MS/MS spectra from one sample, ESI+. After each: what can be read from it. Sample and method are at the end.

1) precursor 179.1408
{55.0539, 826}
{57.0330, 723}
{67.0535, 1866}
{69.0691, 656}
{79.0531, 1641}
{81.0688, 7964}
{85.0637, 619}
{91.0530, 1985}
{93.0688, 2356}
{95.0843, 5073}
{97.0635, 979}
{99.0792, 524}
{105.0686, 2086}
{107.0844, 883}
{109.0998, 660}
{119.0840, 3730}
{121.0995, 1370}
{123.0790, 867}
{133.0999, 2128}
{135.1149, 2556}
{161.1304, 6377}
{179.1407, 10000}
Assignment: Neutral losses: H2O to 161.1304, C2H6O to 133.0999, C4H8 to 123.0790. By mass alone: 69.0691 C5H9+, 67.0535 C5H7+, 57.0330 C3H5O+, 55.0539 C4H7+. Candidate ion formulas, none certain: C10H20NaO+, score 0.24. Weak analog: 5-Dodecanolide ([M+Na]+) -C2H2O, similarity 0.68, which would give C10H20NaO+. It comes off at 376 s.

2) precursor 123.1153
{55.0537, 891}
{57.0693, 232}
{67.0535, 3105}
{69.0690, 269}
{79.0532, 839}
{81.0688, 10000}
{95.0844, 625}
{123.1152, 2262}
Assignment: Neutral losses: C3H6 to 81.0688, C4H8 to 67.0535. By mass alone: 55.0537 C4H7+. It comes off at 377 s.

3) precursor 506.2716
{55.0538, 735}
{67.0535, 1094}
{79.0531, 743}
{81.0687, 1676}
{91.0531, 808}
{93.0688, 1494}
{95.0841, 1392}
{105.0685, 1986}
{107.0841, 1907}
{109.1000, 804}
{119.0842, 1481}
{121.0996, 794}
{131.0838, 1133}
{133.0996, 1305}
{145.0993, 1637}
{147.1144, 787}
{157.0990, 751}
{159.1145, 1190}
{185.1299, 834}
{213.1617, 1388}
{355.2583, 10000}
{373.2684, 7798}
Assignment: By mass alone: 55.0538 C4H7+. It comes off at 377 s.

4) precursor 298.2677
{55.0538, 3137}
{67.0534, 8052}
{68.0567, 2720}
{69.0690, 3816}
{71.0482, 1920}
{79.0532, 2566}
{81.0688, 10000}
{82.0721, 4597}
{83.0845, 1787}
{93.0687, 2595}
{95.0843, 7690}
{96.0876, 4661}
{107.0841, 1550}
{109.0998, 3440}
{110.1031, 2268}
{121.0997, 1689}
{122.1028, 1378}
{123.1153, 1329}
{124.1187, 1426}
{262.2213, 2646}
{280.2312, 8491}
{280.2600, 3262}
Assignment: By mass alone: 83.0845 C6H11+, 69.0690 C5H9+, 55.0538 C4H7+. It comes off at 377 s.

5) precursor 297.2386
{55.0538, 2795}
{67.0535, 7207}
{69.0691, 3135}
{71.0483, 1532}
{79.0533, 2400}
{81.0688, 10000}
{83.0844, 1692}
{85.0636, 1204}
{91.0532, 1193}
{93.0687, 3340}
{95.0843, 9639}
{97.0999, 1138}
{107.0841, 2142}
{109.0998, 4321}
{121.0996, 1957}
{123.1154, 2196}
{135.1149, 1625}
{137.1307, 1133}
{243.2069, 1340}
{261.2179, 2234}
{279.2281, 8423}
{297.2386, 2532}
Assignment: Neutral losses: H2O to 279.2281, 2 H2O to 261.2179, 3 H2O to 243.2069. By mass alone: 83.0844 C6H11+, 69.0691 C5H9+, 67.0535 C5H7+, 55.0538 C4H7+. It comes off at 377 s.

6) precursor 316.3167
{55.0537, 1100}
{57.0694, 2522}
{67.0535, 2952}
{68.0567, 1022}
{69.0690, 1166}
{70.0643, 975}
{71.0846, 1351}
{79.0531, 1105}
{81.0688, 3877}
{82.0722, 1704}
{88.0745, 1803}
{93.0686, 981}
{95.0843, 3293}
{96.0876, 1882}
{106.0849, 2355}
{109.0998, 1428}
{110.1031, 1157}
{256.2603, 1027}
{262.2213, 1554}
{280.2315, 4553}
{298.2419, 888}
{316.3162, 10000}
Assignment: By mass alone: 88.0745 C4H10NO+, 71.0846 C5H11+, 70.0643 C4H8N+, 69.0690 C5H9+, 67.0535 C5H7+, 57.0694 C4H9+, 55.0537 C4H7+. Commonly read as 70.0643 (proline immonium), though other structures fit. It comes off at 378 s.

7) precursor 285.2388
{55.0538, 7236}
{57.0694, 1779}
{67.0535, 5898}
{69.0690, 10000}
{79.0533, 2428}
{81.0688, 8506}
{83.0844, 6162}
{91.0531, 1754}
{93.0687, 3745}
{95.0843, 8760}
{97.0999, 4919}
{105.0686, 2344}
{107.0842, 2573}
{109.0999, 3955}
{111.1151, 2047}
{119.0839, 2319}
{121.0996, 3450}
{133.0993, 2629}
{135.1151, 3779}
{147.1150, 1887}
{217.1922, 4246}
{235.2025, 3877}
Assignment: By mass alone: 83.0844 C6H11+, 69.0690 C5H9+, 67.0535 C5H7+, 57.0694 C4H9+, 55.0538 C4H7+. It comes off at 378 s.

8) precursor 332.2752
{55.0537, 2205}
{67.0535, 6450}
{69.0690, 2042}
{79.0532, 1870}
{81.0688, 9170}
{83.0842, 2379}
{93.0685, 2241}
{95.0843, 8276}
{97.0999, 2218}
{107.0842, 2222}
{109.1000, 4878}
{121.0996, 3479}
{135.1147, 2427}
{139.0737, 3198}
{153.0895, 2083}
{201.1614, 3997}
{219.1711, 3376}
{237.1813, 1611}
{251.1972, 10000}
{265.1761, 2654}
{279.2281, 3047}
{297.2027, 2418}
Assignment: By mass alone: 69.0690 C5H9+, 67.0535 C5H7+, 55.0537 C4H7+. It comes off at 379 s.

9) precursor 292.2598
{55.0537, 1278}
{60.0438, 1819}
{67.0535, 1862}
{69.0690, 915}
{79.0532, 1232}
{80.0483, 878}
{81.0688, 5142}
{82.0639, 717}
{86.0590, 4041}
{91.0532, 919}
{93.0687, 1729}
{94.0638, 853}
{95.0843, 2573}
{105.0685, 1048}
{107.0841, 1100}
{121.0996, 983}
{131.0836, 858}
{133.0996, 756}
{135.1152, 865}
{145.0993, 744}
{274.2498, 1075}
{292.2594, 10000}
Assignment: Neutral losses: H2O to 274.2498. By mass alone: 86.0590 C4H8NO+, 69.0690 C5H9+, 67.0535 C5H7+, 60.0438 C2H6NO+, 55.0537 C4H7+. It comes off at 380 s.

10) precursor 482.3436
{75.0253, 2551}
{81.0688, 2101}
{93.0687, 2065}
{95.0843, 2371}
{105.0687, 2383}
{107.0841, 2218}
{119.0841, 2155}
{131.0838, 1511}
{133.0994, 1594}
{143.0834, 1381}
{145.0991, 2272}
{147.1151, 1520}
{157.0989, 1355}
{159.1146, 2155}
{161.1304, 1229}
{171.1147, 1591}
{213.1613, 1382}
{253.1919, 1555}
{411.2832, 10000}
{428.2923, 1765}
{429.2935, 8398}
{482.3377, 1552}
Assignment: No confident match or formula. It comes off at 380 s.

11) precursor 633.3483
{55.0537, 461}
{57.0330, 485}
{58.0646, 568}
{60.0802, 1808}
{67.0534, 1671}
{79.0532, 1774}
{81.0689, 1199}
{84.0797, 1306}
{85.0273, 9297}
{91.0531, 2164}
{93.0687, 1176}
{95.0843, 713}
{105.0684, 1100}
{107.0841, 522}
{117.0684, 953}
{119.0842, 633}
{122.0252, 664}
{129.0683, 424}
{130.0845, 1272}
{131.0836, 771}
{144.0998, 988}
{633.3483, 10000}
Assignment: By mass alone: 84.0797 C5H10N+, 60.0802 C3H10N+, 58.0646 C3H8N+, 57.0330 C3H5O+. It comes off at 381 s.

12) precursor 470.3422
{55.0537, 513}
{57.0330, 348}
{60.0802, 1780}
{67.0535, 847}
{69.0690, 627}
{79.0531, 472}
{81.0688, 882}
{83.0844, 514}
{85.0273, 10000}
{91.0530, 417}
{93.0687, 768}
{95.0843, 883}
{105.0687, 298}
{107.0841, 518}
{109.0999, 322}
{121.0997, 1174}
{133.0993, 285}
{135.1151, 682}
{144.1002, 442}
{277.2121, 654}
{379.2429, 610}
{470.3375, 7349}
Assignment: By mass alone: 83.0844 C6H11+, 69.0690 C5H9+, 67.0535 C5H7+, 60.0802 C3H10N+, 55.0537 C4H7+. It comes off at 381 s.

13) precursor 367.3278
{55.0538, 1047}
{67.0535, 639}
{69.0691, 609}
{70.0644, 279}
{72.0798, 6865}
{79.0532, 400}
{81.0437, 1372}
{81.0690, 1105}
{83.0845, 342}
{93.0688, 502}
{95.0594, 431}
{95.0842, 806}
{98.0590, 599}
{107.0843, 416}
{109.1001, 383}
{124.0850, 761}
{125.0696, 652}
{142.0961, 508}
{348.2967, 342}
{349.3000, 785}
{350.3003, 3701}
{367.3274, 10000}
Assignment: Neutral losses: NH3 to 350.3003. By mass alone: 72.0798 C4H10N+, 69.0691 C5H9+, 67.0535 C5H7+, 55.0538 C4H7+. It comes off at 383 s.

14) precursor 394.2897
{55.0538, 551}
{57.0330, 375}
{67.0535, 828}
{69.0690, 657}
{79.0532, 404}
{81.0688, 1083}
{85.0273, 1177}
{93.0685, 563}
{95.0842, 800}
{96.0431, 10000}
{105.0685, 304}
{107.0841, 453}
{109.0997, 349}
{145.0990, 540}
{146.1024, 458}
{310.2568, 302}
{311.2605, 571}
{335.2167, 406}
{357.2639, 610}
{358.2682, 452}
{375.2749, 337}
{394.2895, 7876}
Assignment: By mass alone: 69.0690 C5H9+, 67.0535 C5H7+, 55.0538 C4H7+. It comes off at 383 s.

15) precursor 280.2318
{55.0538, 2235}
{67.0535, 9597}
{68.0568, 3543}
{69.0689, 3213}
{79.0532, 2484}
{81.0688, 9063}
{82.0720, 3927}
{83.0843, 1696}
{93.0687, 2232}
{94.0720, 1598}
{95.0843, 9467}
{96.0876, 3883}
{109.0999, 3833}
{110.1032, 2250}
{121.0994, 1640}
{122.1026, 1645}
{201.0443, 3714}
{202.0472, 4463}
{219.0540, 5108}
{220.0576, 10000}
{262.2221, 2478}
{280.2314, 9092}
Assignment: Neutral losses: H2O to 262.2221. By mass alone: 69.0689 C5H9+, 67.0535 C5H7+, 55.0538 C4H7+. It comes off at 383 s.

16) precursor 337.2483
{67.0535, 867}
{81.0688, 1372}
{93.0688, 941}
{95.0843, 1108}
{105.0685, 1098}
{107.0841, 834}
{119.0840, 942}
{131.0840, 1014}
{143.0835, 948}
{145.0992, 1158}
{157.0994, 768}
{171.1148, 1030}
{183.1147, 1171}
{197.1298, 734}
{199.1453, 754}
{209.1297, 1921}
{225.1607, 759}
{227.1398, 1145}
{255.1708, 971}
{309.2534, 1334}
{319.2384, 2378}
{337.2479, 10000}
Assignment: Neutral losses: H2O to 319.2384, CO to 309.2534. Candidate ion formulas, none certain: C19H33N2O3+, score 0.87; C17H38O4P+, score 0.08. Top candidate: [M+H]+ of C19H32N2O3. Under C19H33N2O3+: main product ions: 319.2384 C19H31N2O2+, 309.2534 C18H33N2O2+, 255.1708 C13H23N2O3+, 227.1398 C11H19N2O3+, 225.1607 C12H21N2O2+, 209.1297 C11H17N2O2+, 199.1453 C10H19N2O2+, 93.0688 C7H9+, 81.0688 C6H9+, 67.0535 C5H7+. It comes off at 383 s.

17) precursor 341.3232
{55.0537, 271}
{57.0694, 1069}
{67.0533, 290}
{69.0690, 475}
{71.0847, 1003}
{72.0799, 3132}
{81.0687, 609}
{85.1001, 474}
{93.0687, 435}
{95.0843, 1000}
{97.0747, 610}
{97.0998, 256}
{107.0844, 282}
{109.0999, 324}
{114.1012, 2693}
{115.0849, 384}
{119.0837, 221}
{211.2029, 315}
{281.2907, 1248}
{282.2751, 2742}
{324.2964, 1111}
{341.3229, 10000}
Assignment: Neutral losses: NH3 to 324.2964. By mass alone: 85.1001 C6H13+, 72.0799 C4H10N+, 71.0847 C5H11+, 69.0690 C5H9+, 57.0694 C4H9+, 55.0537 C4H7+. It comes off at 383 s.

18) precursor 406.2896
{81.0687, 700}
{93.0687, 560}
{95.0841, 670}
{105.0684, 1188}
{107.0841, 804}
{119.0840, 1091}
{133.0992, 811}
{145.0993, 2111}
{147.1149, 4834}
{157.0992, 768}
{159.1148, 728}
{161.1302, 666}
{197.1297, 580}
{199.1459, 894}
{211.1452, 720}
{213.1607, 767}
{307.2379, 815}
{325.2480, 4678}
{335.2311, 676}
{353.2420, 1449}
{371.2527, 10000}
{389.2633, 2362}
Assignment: Neutral losses: NH3 to 389.2633, H2O + NH3 to 371.2527. It comes off at 384 s.

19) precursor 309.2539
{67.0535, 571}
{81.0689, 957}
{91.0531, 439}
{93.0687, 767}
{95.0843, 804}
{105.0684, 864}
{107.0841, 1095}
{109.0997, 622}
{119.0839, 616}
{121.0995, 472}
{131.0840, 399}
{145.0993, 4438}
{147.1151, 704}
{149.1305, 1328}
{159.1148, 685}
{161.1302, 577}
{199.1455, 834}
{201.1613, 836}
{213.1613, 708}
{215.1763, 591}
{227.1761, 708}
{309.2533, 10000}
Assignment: By mass alone: 67.0535 C5H7+. It comes off at 384 s.

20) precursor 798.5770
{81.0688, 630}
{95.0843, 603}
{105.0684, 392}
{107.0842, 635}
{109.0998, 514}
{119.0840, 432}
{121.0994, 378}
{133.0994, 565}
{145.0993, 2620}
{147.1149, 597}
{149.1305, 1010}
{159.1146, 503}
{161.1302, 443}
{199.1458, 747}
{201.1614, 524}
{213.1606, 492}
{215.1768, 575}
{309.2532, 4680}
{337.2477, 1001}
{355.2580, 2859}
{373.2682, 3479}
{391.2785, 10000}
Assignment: Best ion formula, uncertain: C48H78NO8+. What was isolated is the M+2 isotope of that ion. It comes off at 384 s.

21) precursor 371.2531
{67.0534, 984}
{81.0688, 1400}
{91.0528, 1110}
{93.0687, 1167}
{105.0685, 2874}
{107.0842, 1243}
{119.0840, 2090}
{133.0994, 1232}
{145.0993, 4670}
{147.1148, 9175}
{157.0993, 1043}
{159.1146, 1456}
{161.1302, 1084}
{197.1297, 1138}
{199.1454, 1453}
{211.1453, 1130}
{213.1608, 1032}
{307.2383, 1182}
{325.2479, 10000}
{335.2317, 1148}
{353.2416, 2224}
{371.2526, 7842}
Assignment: Neutral losses: H2O to 353.2416, 2 H2O to 335.2317, CH2O2 to 325.2479, CH2O2 + H2O to 307.2383. Candidate ion formulas, none certain: C22H36NaO3+, score 0.09. It comes off at 384 s.

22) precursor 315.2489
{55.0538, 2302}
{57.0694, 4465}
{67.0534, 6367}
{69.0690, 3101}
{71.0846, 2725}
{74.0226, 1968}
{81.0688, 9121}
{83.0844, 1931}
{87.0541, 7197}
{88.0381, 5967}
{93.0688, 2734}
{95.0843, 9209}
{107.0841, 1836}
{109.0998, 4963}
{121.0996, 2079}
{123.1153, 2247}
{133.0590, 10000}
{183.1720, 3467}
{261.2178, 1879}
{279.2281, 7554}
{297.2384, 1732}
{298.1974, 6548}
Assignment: Neutral losses: H2O to 297.2384, 2 H2O to 279.2281, 3 H2O to 261.2178. By mass alone: 88.0381 C3H6NO2+, 87.0541 C3H7N2O+, 83.0844 C6H11+, 74.0226 C2H4NO2+, 71.0846 C5H11+, 69.0690 C5H9+, 57.0694 C4H9+, 55.0538 C4H7+. It comes off at 384 s.

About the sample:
Sample origin: Mus musculus
MS platform: Q Exactive
Study design: Fecal metabolomes of mice made hyperglycemic with streptozotocin or given a sham vehicle, then treated with antibiotic. The study asks how hyperglycemia affects gut metabolome resilience to antibiotic treatment.
This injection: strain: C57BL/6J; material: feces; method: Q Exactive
Dataset: Hyperglycemic Gut Antibiotic Resilience
